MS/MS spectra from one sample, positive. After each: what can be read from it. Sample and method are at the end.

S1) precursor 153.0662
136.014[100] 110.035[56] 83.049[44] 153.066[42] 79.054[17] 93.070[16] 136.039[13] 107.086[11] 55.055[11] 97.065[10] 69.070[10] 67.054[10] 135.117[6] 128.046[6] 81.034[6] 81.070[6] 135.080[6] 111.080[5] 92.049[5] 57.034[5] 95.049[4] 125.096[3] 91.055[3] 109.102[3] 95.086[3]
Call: Likely formula C7H8N2O2 ([M+H]+, ion C7H9N2O2+). (p = 0.83). tR 1.1 min.
Peak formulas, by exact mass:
- m/z 153.066 C7H9N2O2+ precursor
- m/z 136.039 C7H6NO2+ (loss of NH3)
- m/z 110.035 C6H6O2+•
- m/z 97.065 C6H9O+ (loss of CN2O)
- m/z 95.049 C6H7O+ (loss of CH2N2O)
- m/z 92.049 C6H6N+ (loss of CH3NO2)
- m/z 83.049 C5H7O+ (loss of C2H2N2O)
- m/z 81.070 C6H9+ (loss of CN2O2)
- m/z 81.034 C5H5O+ (loss of C2H4N2O)
- m/z 79.054 C6H7+ (loss of CH2N2O2)
- m/z 69.070 C5H9+ (loss of C2N2O2)
- m/z 67.054 C5H7+ (loss of C2H2N2O2)
- m/z 57.034 C3H5O+ (loss of C4H4N2O)
- m/z 55.055 C4H7+ (loss of C3H2N2O2)

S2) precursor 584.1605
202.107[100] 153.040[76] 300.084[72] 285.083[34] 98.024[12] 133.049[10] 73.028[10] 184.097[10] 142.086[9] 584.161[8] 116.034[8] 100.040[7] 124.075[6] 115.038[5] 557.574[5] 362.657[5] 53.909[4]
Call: Fragments with one fitting formula: 142.086 C7H12NO2+, 133.049 C5H9O4+, 124.075 C7H10NO+, 116.034 C4H6NO3+, 100.040 C4H6NO2+, 98.024 C4H4NO2+, 73.028 C3H5O2+. Formula: undetermined. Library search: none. tR 1.1 min.

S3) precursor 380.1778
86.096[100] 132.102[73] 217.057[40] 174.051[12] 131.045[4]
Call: Best ion formula, uncertain: C16H27N3NaO6+. Another ion of the same compound would help confirm this. (p = 0.60). tR 1.1 min.
Peak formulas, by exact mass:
- m/z 217.057 C8H11NO6+•
- m/z 174.051 C5H8N3O4+
- m/z 132.102 C6H14NO2+
- m/z 86.096 C5H12N+

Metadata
Species: Mus musculus
Mass spectrometer: Q Exactive
Study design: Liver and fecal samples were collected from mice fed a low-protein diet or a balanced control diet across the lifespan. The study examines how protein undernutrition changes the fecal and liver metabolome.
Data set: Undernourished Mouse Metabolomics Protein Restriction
